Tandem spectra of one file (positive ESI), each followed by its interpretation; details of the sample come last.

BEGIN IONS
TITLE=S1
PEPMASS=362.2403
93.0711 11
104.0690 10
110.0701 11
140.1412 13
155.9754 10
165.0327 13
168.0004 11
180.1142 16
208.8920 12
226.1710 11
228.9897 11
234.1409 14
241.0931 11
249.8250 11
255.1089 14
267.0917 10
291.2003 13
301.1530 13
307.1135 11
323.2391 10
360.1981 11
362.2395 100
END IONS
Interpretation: Best ion formula, uncertain: C18H33N3NaO3+. This ion alone may not settle the call. It comes off at 181 s.

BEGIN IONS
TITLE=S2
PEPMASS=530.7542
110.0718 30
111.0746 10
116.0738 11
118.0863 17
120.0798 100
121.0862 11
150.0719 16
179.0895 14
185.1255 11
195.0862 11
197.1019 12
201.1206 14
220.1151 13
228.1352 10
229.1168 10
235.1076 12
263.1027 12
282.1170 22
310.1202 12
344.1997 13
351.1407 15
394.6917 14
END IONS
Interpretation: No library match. No formula scored well. By mass alone: 118.0863 C5H12NO2+. It comes off at 219 s.

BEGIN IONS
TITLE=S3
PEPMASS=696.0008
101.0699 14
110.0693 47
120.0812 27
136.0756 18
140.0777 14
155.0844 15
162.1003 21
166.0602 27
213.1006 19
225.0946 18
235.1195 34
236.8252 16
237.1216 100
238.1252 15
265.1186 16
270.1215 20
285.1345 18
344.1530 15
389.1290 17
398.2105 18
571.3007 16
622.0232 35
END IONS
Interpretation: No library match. No formula scored well. By mass alone: 120.0812 C8H10N+, 101.0699 C4H9N2O+. It comes off at 237 s.

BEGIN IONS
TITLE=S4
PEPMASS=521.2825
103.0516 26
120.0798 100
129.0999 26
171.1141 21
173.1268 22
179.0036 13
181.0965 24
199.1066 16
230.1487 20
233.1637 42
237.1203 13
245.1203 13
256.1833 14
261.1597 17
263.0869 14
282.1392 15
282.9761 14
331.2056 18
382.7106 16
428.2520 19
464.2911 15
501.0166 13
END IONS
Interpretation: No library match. No formula scored well. It comes off at 255 s.

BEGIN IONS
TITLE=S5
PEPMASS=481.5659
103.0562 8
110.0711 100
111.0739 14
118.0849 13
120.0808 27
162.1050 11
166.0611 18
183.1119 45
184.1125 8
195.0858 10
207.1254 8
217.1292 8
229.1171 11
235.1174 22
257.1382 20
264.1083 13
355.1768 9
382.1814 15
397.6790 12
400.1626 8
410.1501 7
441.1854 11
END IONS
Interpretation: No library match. No formula scored well. By mass alone: 120.0808 C8H10N+, 118.0849 C5H12NO2+. It comes off at 260 s.

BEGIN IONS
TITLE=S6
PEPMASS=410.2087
104.0520 11 C4H10NS+
115.0170 9
120.0809 100 C8H10N+
130.0651 9 C9H8N+
131.0666 12
132.0800 17 C9H10N+
134.0808 10 C5H12NO3+
158.0954 12 C11H12N+
177.1031 20 C10H13N2O+
203.1150 16
206.0990 52 C12H16NS+
207.1002 18
250.9606 13
251.1184 75
252.1225 12
253.1147 13
279.1684 45 C15H23N2O3+
280.1696 9
313.2063 13
329.2170 9
339.2502 10
341.2301 9
END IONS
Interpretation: Tentatively Met-Phe-Leu, CSCCC(N)C(=O)NC(Cc1ccccc1)C(=O)NC(CC(C)C)C(=O)O or a related isomer (C20H31N3O4S, [M+H]+). Likely class: Polypeptides. Estimated probability 0.52. It comes off at 269 s.
Ranked candidates for C20H31N3O4S [M+H]+: Met-Phe-Leu, CSCCC(N)C(=O)NC(Cc1ccccc1)C(=O)NC(CC(C)C)C(=O)O, p=31% | Met-Phe-Ile, CCC(C)C(NC(=O)C(Cc1ccccc1)NC(=O)C(N)CCSC)C(=O)O, p=6% | not listed, p=63%

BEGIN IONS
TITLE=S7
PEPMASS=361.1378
110.0598 10 C6H8NO+
143.1267 10
193.0530 9
199.0864 11 C12H11N2O+
199.1211 23 C13H15N2+
200.0914 23 C9H14NO4+
212.0959 12
214.1041 11
227.0845 10
227.1157 22 C14H15N2O+
228.1245 11
240.0605 9
241.0971 18 C14H13N2O2+
242.1076 22
245.1245 19
255.1117 38 C15H15N2O2+
258.0939 11
273.1208 100
274.1271 12
283.1081 33 C16H15N2O3+ (loss of C2H6O3)
301.1190 22 C16H17N2O4+ (loss of C2H4O2)
302.1221 13
END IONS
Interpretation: Likely formula C18H20N2O6 ([M+H]+, ion C18H21N2O6+). Estimated probability 0.79. It comes off at 270 s.

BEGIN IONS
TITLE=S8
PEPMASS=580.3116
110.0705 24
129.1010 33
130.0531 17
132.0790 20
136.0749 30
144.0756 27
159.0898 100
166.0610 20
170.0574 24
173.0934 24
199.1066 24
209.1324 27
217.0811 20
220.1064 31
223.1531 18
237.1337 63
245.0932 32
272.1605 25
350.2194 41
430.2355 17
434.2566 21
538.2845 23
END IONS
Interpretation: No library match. No formula scored well. Mass differences fit C6H10O4 to 434.2566. It comes off at 278 s.

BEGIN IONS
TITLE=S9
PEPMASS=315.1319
134.0592 12 C8H8NO+
152.0705 12 C8H10NO2+
182.0967 11 C13H12N+
183.0962 10
186.0853 11
186.1116 12
199.1226 34 C13H15N2+
209.1049 9
210.0924 9 C14H12NO+
211.0826 14
212.0939 23
216.1274 14
225.1012 9 C14H13N2O+ (loss of C3H6O3)
226.1153 13
227.1154 100
228.1208 19
240.0871 11
255.1118 59 C15H15N2O2+ (loss of C2H4O2)
256.1144 19
269.1282 31 C16H17N2O2+ (loss of CH2O2)
270.1282 9
287.1358 17 C16H19N2O3+ (loss of CO)
END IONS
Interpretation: Likely formula C17H18N2O4 ([M+H]+, ion C17H19N2O4+). Estimated probability 0.88. It comes off at 311 s.

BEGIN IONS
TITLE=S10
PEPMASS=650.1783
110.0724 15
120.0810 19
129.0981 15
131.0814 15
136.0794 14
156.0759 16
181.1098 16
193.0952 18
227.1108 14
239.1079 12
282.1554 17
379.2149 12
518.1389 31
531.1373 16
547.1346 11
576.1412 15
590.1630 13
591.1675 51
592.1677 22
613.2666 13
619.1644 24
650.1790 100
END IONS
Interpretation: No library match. No formula scored well. Mass differences fit C5H8O4 to 518.1389. By mass alone: 120.0810 C8H10N+. It comes off at 318 s.

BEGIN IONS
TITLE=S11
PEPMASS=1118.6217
227.1761 19 C12H23N2O2+
248.1225 10
284.1355 21
326.2419 19
376.2262 9
385.1841 13
397.3125 9
425.3135 19
426.3122 8
434.2000 8
447.2009 11
475.2873 9
489.3012 11
531.2542 100
532.2578 31
588.3719 20
589.3770 11
694.3202 34
695.3156 9
793.3799 10
973.5516 11
1118.6165 27 C56H84N11O13+ precursor
END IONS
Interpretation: Best ion formula, uncertain: C56H84N11O13+. Estimated probability 0.53. It comes off at 323 s.
Ranked candidates for C56H83N11O13 [M+H]+: CC(C)CC(N)C(=O)NC(CC(C)C)C(=O)NC(C(=O)NC(C(=O)NC(Cc1ccc(O)cc1)C(=O)N1CCCC1C(=O)NC(Cc1c[nH]c2ccccc12)C(=O)NC(C(=O)NC(CCC(N)=O)C(=O)O)C(C)O)C(C)C)C(C)C (in silico), p=13% | not listed, p=87%

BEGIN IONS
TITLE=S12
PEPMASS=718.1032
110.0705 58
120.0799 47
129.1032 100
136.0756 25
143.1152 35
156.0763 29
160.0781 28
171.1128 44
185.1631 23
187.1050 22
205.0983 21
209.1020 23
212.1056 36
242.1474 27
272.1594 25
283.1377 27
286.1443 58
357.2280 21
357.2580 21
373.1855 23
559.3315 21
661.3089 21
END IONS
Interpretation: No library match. No formula scored well. By mass alone: 129.1032 C6H13N2O+. It comes off at 328 s.

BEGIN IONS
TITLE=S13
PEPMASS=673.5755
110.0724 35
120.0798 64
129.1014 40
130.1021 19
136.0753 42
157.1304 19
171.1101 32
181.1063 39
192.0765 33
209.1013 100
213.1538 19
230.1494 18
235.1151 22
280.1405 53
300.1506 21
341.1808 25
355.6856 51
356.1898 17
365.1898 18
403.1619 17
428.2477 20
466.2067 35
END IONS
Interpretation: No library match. No formula scored well. It comes off at 334 s.

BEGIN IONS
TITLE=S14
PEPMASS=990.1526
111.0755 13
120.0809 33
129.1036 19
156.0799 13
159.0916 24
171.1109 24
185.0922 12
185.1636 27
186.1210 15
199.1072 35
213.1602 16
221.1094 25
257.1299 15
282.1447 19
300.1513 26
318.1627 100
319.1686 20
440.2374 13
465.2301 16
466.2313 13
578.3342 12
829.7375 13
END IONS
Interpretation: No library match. No formula scored well. By mass alone: 129.1036 C6H13N2O+, 120.0809 C8H10N+. It comes off at 347 s.

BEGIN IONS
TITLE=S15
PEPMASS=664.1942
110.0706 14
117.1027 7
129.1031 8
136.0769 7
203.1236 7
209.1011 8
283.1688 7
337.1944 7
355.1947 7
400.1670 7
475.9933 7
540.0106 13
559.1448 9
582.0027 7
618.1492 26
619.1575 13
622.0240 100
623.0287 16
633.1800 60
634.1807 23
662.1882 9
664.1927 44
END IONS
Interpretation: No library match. No formula scored well. Mass differences fit C2H6O to 618.1492. By mass alone: 117.1027 C5H13N2O+. It comes off at 355 s.

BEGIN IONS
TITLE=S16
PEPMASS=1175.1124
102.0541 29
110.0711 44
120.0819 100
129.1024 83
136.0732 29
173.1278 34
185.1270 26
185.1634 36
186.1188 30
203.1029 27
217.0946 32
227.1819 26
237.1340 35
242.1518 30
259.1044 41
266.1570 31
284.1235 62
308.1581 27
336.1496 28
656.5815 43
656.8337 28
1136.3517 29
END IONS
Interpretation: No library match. No formula scored well. By mass alone: 102.0541 C4H8NO2+. It comes off at 402 s.

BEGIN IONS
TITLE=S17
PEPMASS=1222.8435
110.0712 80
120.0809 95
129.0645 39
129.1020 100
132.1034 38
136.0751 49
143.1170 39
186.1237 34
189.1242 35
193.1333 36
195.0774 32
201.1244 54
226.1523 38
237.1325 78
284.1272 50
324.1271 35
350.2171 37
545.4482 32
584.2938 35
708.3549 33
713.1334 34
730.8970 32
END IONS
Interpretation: Best ion formula, uncertain: C61H113N12O13+. What was isolated is the M+1 isotope of that ion. Estimated probability 0.69. It comes off at 402 s.

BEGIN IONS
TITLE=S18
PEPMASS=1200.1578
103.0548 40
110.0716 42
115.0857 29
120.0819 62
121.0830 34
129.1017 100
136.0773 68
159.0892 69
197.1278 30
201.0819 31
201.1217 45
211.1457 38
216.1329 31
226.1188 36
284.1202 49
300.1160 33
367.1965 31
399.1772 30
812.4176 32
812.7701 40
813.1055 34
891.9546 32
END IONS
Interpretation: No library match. No formula scored well. By mass alone: 115.0857 C5H11N2O+, 103.0548 C8H7+. It comes off at 404 s.

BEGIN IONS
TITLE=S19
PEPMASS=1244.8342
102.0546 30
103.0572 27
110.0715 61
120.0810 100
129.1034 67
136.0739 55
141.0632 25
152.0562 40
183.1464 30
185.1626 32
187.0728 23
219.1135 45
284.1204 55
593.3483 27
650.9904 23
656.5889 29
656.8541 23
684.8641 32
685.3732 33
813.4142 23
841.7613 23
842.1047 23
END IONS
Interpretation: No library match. No formula scored well. By mass alone: 129.1034 C6H13N2O+, 120.0810 C8H10N+, 102.0546 C4H8NO2+. It comes off at 409 s.

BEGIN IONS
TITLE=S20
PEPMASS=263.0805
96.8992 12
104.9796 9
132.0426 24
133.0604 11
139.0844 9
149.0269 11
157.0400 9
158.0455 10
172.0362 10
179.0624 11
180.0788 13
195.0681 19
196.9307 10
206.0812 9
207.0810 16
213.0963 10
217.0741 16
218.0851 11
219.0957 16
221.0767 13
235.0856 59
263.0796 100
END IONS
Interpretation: Best ion formula, uncertain: C16H11N2O2+. It comes off at 418 s.

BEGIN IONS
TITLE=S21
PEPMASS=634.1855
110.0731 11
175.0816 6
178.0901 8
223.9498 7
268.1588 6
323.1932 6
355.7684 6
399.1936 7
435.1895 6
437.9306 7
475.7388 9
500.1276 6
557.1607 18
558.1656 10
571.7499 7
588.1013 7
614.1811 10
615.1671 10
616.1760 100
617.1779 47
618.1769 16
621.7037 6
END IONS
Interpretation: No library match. Ranked ion formulas (unconfirmed): C26H31F3N3O12+, score 0.50; C28H35ClF2NO11+, score 0.50. Mass differences fit H2O to 616.1760, HF to 614.1811. It comes off at 439 s.

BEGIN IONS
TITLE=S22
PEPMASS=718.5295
113.1346 13
117.0900 25 C6H13O2+
133.0863 100 C6H13O3+
134.0873 16
136.0747 13
177.1116 36 C8H17O4+
178.1152 21
184.0748 16 C12H10NO+
199.2037 39 C13H27O+
216.1307 20
221.1385 49 C10H21O5+
223.1505 16
227.1561 12
243.2303 44 C15H31O2+
264.1411 11 C11H22NO6+
319.1290 12
376.2178 16
399.1939 12
483.0158 12
625.6705 14
701.5049 34 C35H73O13+ (loss of NH3)
718.5266 36 C35H76NO13+ precursor
END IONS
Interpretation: Best ion formula, uncertain: C35H76NO13+. Estimated probability 0.69. It comes off at 543 s.
Ranked candidates for C35H72O13 [M+NH4]+: CCCCCCCCCCCOCCOCCOCCOCCOCCOCCOCCOCCOCCOCCOCCOCCO, p=23% | not listed, p=77%

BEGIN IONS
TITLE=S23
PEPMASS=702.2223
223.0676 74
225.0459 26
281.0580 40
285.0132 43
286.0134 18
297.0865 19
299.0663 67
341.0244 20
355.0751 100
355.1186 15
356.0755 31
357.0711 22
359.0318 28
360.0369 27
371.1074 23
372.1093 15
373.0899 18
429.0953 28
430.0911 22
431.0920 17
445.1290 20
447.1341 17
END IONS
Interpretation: Reads as siloxane background ion. Estimated probability 0.95. It comes off at 818 s.

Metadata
Species: Homo sapiens
Instrument: maXis
Sample: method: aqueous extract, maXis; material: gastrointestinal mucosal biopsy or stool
Study: Human dataset
Keywords: Human, Gastrointestinal tract
Repository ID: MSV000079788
